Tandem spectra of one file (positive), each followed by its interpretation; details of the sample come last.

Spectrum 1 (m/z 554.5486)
55.0528	8	C4H7+
57.0311	4
57.0692	100	C4H9+
58.0680	10
60.0421	2
67.0531	5	C5H7+
68.0490	2
69.0689	9	C5H9+
70.0640	62
71.0847	44	C5H11+
72.0873	3
73.0255	5
77.0365	3
81.0702	5	C6H9+
83.0844	4	C6H11+
85.1009	14	C6H13+
88.0737	29
89.0780	4
95.0834	18
97.0628	2
102.0928	7
103.0923	3
106.0870	4
109.1008	3
283.2628	3
442.2267	2
Result: Best ion formula, uncertain: C35H72NO3+. RT = 3.3 min

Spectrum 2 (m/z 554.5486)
55.0533	17	C4H7+
56.0486	3
57.0696	100	C4H9+
58.0722	3
67.0536	5	C5H7+
69.0693	7	C5H9+
70.0642	37
71.0645	4
71.0849	30	C5H11+
73.0271	3
79.0698	2
81.0693	3
83.0826	8
85.0979	3
88.0752	28
95.0863	5	C7H11+
97.1028	3
102.0904	6
106.0859	4
112.1091	3
280.1843	2
283.2595	2
Result: Best ion formula, uncertain: C35H72NO3+. RT = 3.2 min

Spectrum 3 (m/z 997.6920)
55.0531	16	C4H7+
57.0348	7	C3H5O+
57.0693	34	C4H9+
67.0534	10	C5H7+
69.0687	28	C5H9+
71.0854	11	C5H11+
81.0694	27	C6H9+
85.1005	8	C6H13+
91.0586	7
93.0674	21
95.0841	33
99.0788	15	C6H11O+
105.0654	8
107.0821	14
121.1014	15	C9H13+
165.1218	15
335.2162	72	C18H32NaO4+
336.2223	25
349.1966	45
350.2021	15
375.2442	14
671.4775	18
672.4736	11
685.4598	100
686.4635	50
687.4595	20
699.4361	13
997.6841	12	C57H98NaO12+ precursor
Result: Likely formula C57H98O12 ([M+Na]+, ion C57H98NaO12+). Class: Glycerolipids. RT = 3.3 min

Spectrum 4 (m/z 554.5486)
55.0536	3
57.0693	100	C4H9+
58.0629	2
58.0735	3
62.0599	3
67.0540	2
69.0682	4
70.0642	28
71.0671	3
71.0852	18	C5H11+
73.0264	9
81.0684	5	C6H9+
85.1010	8	C6H13+
88.0744	36
95.0823	10
96.0798	3
102.0912	4
110.1001	2
Result: Best ion formula, uncertain: C35H72NO3+. RT = 3.3 min

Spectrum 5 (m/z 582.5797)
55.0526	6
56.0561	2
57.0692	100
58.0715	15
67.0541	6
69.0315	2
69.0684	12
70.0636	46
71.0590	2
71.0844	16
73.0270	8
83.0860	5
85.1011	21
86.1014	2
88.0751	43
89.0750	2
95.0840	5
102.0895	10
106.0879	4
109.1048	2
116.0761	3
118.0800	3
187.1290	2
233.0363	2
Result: Formula candidates: C37H76NO3+ (score 0.79, explains 79%). If right, neutral C37H75NO3, [M+H]+. Assuming C37H76NO3+: peaks explained: 102.0895 C5H12NO+, 95.0840 C7H11+, 88.0751 C4H10NO+, 85.1011 C6H13+, 83.0860 C6H11+, 73.0270 C3H5O2+, 71.0844 C5H11+, 70.0636 C4H8N+, 69.0684 C5H9+, 67.0541 C5H7+, 57.0692 C4H9+, 55.0526 C4H7+. RT = 3.2 min

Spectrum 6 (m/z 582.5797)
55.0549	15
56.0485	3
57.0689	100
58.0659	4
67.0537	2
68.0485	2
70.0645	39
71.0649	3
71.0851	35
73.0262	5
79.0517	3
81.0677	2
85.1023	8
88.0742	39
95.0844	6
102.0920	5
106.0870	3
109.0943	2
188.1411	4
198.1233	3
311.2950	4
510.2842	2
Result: Formula candidates: C37H76NO3+ (score 0.78, explains 88%). If right, neutral C37H75NO3, [M+H]+. Assuming C37H76NO3+: peaks explained: 102.0920 C5H12NO+, 95.0844 C7H11+, 88.0742 C4H10NO+, 85.1023 C6H13+, 71.0851 C5H11+, 70.0645 C4H8N+, 57.0689 C4H9+, 55.0549 C4H7+. RT = 3.4 min

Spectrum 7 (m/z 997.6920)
55.0526	10	C4H7+
57.0683	8	C4H9+
67.0541	23	C5H7+
69.0337	9	C4H5O+
69.0694	13	C5H9+
71.0502	11	C4H7O+
79.0522	11
81.0684	26
83.0826	15
93.0692	20	C7H9+
95.0855	24	C7H11+
105.0696	11	C8H9+
113.0962	12	C7H13O+
117.0482	7
121.0982	9
123.1145	8
335.2163	71	C18H32NaO4+
336.2159	24
349.1929	23
350.1953	8
375.2404	23	C19H35O7+
685.4637	100
686.4604	41
687.4608	20
689.4857	11
699.4337	10
700.4348	9
997.6810	18	C57H98NaO12+ precursor
Result: Likely formula C57H98O12 ([M+Na]+, ion C57H98NaO12+). RT = 3.3 min

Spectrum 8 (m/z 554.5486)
55.0540	7	C4H7+
57.0693	100	C4H9+
58.0728	4
67.0541	8	C5H7+
69.0687	8	C5H9+
70.0647	27
71.0674	7
71.0843	24	C5H11+
73.0264	4
81.0697	3
83.0827	7
85.0999	16	C6H13+
88.0743	23
89.0784	5
102.0923	8
106.0854	3
311.2905	3
338.7535	3
Result: Best ion formula, uncertain: C35H72NO3+. RT = 3.2 min

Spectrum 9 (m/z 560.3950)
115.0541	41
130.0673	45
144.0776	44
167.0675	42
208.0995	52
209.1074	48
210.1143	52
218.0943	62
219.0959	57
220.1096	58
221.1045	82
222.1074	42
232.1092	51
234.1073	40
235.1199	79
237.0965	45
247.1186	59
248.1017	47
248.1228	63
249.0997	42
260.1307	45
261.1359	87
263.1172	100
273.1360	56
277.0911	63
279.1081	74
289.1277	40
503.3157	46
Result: Small ions: 115.0541 C9H7+. RT = 3.3 min

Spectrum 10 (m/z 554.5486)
55.0536	10	C4H7+
57.0692	100	C4H9+
58.0744	4
67.0512	3
68.0472	2
69.0706	6	C5H9+
70.0635	36
71.0689	4
71.0847	22	C5H11+
72.0926	3
74.0614	2
81.0690	6	C6H9+
83.0846	3
85.0982	4
88.0754	35
95.0859	3
102.0893	8
103.0917	2
106.0854	9
283.2657	3
285.0984	3
311.2980	3
312.2923	3
Result: Best ion formula, uncertain: C35H72NO3+. RT = 3.3 min

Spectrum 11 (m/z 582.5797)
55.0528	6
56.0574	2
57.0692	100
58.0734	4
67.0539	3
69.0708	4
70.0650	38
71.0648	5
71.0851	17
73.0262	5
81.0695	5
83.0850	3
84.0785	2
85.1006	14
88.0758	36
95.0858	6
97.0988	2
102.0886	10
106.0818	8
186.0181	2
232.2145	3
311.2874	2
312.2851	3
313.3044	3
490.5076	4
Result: Formula candidates: C37H76NO3+ (score 0.67, explains 72%). If right, neutral C37H75NO3, [M+H]+. Assuming C37H76NO3+: peaks explained: 95.0858 C7H11+, 88.0758 C4H10NO+, 85.1006 C6H13+, 81.0695 C6H9+, 71.0851 C5H11+, 70.0650 C4H8N+, 57.0692 C4H9+, 55.0528 C4H7+. RT = 3.4 min

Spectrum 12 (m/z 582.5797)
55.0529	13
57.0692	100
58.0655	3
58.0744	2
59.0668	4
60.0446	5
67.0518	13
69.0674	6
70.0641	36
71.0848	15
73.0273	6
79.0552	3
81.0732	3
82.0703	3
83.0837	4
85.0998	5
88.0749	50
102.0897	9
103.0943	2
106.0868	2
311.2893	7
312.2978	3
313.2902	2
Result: Formula candidates: C37H76NO3+ (score 0.78, explains 75%). If right, neutral C37H75NO3, [M+H]+. Assuming C37H76NO3+: fragment formulas: 102.0897 C5H12NO+, 88.0749 C4H10NO+, 85.0998 C6H13+, 73.0273 C3H5O2+, 71.0848 C5H11+, 70.0641 C4H8N+, 60.0446 C2H6NO+, 57.0692 C4H9+, 55.0529 C4H7+. RT = 3.2 min

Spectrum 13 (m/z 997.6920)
55.0180	6	C3H3O+
55.0545	9	C4H7+
69.0683	17	C5H9+
71.0827	7
79.0530	7
81.0692	17	C6H9+
83.0826	5
85.1003	7	C6H13+
91.0482	5
95.0842	9
97.0985	6
107.0835	9
121.0979	9
133.1080	5
135.1130	8
136.1145	4
149.1342	5
229.1857	5
335.2155	70	C18H32NaO4+
336.2133	11
349.1928	12
375.2476	6	C21H36NaO4+
376.2441	6
671.4807	6
685.4598	100
686.4649	48
687.4532	7
997.6940	8	C57H98NaO12+ precursor
Result: Best ion formula, uncertain: C57H98NaO12+. RT = 3.3 min

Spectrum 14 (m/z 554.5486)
55.0536	11	C4H7+
57.0697	100	C4H9+
58.0640	2
58.0738	6
67.0536	4
69.0696	6	C5H9+
70.0646	38
71.0855	21	C5H11+
73.0266	8	C3H5O2+
81.0698	3
83.0882	6
85.1020	7	C6H13+
88.0753	29
93.0643	4
95.0847	7	C7H11+
99.0417	2
102.0919	9
106.0849	9
264.9776	2
Result: Best ion formula, uncertain: C35H72NO3+. RT = 3.4 min

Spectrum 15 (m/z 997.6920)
55.0543	10	C4H7+
67.0547	15	C5H7+
69.0353	4
69.0699	11	C5H9+
71.0564	4
79.0520	8
81.0344	7	C5H5O+
81.0698	17	C6H9+
83.0844	14	C6H11+
85.1021	7	C6H13+
93.0690	9	C7H9+
95.0820	14
97.0990	5
107.0830	9
117.0682	6
121.1014	5	C9H13+
123.0741	6
131.0855	4
133.1015	5	C10H13+
275.1887	5
305.2051	5	C17H30NaO3+
335.2176	77
336.2205	14
375.2416	9
685.4601	100
686.4623	51
687.4620	9
997.6854	9	C57H98NaO12+ precursor
Result: Best ion formula, uncertain: C57H98NaO12+. RT = 3.2 min

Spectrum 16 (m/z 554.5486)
55.0536	7	C4H7+
57.0695	100	C4H9+
58.0733	3
67.0529	7	C5H7+
69.0673	4
70.0640	33
71.0679	3
71.0851	13	C5H11+
73.0272	2
81.0690	4
85.0993	4
88.0754	29
89.0783	3
95.0826	2
102.0889	6
Result: Best ion formula, uncertain: C35H72NO3+. RT = 3.4 min

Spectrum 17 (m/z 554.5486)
55.0541	10	C4H7+
57.0692	100	C4H9+
58.0637	6
58.0743	6
69.0687	7	C5H9+
70.0641	24
71.0846	20	C5H11+
73.0283	4	C3H5O2+
83.0830	2
85.1005	6	C6H13+
88.0741	25
95.0854	3
97.0627	3
102.0894	2
106.0847	3
283.2664	2
Result: Best ion formula, uncertain: C35H72NO3+. RT = 3.2 min

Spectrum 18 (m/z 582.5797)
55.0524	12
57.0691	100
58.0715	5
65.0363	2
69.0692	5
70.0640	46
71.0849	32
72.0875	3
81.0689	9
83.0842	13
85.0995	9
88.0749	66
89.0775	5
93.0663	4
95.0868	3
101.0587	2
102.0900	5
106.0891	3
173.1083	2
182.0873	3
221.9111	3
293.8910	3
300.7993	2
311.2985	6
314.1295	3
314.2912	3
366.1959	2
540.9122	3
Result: Formula candidates: C37H76NO3+ (score 0.80, explains 77%). If right, neutral C37H75NO3, [M+H]+. Assuming C37H76NO3+: assigned ions: 102.0900 C5H12NO+, 88.0749 C4H10NO+, 85.0995 C6H13+, 83.0842 C6H11+, 81.0689 C6H9+, 71.0849 C5H11+, 70.0640 C4H8N+, 69.0692 C5H9+, 57.0691 C4H9+, 55.0524 C4H7+. RT = 3.4 min

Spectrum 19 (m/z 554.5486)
55.0538	9	C4H7+
57.0696	100	C4H9+
58.0637	3
58.0736	3
67.0532	2
69.0687	10	C5H9+
70.0642	44
71.0849	25	C5H11+
73.0291	10	C3H5O2+
81.0671	8
83.0841	9	C6H11+
85.1000	4
88.0755	25
89.0776	6
95.0852	7	C7H11+
97.1002	2
102.0908	9
106.0821	3
311.2872	6
312.2840	2
342.2711	2
Result: Best ion formula, uncertain: C35H72NO3+. RT = 3.4 min

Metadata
Sample origin: Antarctic bacteria
Instrument: Agilent QTOF
Study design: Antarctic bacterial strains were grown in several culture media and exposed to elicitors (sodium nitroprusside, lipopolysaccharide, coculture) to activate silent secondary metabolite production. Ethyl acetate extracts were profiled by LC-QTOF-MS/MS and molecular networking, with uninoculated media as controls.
Medium: ES
Study: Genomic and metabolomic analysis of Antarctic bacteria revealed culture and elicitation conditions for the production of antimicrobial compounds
